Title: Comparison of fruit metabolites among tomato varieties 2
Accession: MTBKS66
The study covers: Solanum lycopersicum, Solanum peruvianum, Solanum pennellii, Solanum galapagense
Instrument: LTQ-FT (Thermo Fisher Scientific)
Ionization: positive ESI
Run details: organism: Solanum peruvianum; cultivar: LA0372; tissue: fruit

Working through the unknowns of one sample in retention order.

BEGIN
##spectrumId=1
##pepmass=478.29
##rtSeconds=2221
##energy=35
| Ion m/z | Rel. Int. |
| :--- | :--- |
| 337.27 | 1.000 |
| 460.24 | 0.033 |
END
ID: Tentative composition C23H45NO7P+. A better scan would help confirm this. Estimated probability 0.70.

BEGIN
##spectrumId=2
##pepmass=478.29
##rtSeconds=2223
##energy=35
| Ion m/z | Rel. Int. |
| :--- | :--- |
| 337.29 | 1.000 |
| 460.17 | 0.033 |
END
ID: Tentative composition C23H45NO7P+. A better scan would help confirm this.

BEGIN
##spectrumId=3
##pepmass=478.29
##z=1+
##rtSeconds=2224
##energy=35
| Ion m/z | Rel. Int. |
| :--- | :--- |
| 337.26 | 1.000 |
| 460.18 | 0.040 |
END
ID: Tentative composition C23H45NO7P+. A better scan would help confirm this.

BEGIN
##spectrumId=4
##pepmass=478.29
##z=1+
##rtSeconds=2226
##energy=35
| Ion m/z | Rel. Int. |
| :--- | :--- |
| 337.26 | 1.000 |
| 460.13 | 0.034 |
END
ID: Tentative composition C23H45NO7P+. A better scan would help confirm this.

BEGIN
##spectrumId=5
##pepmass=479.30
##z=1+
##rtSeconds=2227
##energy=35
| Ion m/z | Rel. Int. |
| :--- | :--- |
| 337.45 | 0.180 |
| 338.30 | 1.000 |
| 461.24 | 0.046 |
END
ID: A weak lead: LPE 18:2, C23H44NO7P, [M+H]+. What was isolated is the M+1 isotope of that ion. Estimated probability 0.63.

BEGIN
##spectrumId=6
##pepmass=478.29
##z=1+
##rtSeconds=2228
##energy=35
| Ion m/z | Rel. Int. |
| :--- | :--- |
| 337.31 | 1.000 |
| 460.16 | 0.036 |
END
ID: Tentative composition C23H45NO7P+. A better scan would help confirm this.

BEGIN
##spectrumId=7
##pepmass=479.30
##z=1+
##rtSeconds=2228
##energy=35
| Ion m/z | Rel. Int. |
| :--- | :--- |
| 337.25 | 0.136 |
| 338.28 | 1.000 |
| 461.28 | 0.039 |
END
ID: A weak lead: LPE 18:2, C23H44NO7P, [M+H]+. What was isolated is the M+1 isotope of that ion. Estimated probability 0.66.

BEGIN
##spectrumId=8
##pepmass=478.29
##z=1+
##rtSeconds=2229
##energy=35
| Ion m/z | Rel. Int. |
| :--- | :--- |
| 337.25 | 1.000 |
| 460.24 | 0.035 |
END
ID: Tentative composition C23H45NO7P+. A better scan would help confirm this. Estimated probability 0.70.

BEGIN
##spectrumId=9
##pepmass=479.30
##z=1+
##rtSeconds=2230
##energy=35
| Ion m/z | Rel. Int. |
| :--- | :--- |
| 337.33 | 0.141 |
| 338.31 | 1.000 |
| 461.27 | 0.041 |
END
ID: A weak lead: LPE 18:2, C23H44NO7P, [M+H]+. What was isolated is the M+1 isotope of that ion. Estimated probability 0.65.

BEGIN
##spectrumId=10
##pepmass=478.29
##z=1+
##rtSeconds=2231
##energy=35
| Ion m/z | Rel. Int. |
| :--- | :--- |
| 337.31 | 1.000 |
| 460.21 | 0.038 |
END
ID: Tentative composition C23H45NO7P+. A better scan would help confirm this.

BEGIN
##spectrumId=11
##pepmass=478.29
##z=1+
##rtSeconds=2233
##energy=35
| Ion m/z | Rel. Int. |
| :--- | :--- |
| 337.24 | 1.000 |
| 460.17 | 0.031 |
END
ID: Tentative composition C23H45NO7P+. A better scan would help confirm this.

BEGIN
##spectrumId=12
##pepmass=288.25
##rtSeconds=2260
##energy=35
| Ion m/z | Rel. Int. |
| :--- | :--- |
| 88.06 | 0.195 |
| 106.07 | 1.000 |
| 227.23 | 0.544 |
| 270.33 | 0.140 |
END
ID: Tentative composition C16H34NO3+. A better scan would help confirm this.

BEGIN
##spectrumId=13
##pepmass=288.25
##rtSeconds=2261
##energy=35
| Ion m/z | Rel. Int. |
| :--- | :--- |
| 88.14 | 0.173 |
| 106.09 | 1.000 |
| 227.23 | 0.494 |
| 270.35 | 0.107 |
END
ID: Tentative composition C16H34NO3+. A better scan would help confirm this.

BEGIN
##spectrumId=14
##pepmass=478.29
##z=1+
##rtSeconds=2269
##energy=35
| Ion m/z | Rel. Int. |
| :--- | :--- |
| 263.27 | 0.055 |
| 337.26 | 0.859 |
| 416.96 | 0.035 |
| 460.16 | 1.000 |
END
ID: Tentative composition C23H45NO7P+. A better scan would help confirm this.

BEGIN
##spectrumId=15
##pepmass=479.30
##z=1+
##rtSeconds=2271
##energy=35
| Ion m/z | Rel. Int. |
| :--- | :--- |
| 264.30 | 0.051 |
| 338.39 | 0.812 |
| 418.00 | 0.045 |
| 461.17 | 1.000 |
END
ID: Tentative composition C23H45NO7P+. What was isolated is the M+1 isotope of that ion.

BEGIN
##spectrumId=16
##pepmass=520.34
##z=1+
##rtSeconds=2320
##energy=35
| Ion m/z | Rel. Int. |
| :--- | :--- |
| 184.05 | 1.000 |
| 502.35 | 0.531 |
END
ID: Tentative composition C26H51NO7P+. A better scan would help confirm this.

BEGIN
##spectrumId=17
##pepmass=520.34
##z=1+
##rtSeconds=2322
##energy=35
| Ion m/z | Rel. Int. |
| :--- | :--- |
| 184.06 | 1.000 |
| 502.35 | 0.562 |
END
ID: Likely formula C26H50NO7P ([M+H]+, ion C26H51NO7P+). A better scan would help confirm this. Estimated probability 0.73.

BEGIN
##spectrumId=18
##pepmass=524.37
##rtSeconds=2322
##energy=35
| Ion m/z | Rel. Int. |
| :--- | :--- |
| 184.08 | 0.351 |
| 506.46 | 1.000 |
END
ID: Tentative composition C26H55NO7P+. A better scan would help confirm this.

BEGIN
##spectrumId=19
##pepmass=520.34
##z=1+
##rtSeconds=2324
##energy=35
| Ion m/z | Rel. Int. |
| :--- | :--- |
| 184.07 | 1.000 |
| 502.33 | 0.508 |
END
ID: A weak lead: LPC 18:2, C26H50NO7P, [M+H]+. A better scan would help confirm this. Estimated probability 0.65.

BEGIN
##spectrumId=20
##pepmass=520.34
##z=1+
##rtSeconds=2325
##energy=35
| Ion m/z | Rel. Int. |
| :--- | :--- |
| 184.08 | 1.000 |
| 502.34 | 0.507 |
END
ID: A weak lead: LPC 18:2, C26H50NO7P, [M+H]+. A better scan would help confirm this. Estimated probability 0.65.

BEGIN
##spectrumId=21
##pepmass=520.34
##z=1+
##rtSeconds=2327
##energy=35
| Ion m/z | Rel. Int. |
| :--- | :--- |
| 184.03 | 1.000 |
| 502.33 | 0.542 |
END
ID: A weak lead: LPC 18:2, C26H50NO7P, [M+H]+. A better scan would help confirm this. Estimated probability 0.65.

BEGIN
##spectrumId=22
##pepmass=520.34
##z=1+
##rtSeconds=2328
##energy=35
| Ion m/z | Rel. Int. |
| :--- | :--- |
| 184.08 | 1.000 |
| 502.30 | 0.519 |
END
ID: Tentative composition C26H51NO7P+. A better scan would help confirm this. Estimated probability 0.70.

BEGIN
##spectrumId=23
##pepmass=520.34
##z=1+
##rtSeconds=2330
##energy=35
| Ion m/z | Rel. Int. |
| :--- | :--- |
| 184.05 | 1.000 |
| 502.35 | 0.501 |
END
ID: Tentative composition C26H51NO7P+. A better scan would help confirm this. Estimated probability 0.70.

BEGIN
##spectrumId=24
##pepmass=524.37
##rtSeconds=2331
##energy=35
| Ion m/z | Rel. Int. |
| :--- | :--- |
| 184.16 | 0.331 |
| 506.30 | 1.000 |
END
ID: Tentative composition C26H55NO7P+. A better scan would help confirm this.

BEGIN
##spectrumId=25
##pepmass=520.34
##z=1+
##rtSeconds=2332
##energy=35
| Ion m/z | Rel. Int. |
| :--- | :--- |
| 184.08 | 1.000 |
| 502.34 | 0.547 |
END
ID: A weak lead: LPC 18:2, C26H50NO7P, [M+H]+. A better scan would help confirm this. Estimated probability 0.67.

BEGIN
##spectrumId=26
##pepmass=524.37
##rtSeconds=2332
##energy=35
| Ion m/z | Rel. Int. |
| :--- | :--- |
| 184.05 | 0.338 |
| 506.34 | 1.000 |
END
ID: Tentative composition C26H55NO7P+. A better scan would help confirm this. Estimated probability 0.74.

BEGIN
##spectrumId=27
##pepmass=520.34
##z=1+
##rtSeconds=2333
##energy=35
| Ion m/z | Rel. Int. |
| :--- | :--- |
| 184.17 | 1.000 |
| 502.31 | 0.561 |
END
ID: Tentative composition C26H51NO7P+. A better scan would help confirm this.

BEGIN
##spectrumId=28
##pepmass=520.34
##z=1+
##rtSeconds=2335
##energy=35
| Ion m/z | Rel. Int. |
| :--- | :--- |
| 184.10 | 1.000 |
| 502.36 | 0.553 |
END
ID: Tentative composition C26H51NO7P+. A better scan would help confirm this.

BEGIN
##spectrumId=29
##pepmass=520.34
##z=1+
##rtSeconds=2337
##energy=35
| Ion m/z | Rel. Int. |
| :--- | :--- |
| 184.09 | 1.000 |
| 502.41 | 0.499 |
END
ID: Tentative composition C26H51NO7P+. A better scan would help confirm this. Estimated probability 0.70.
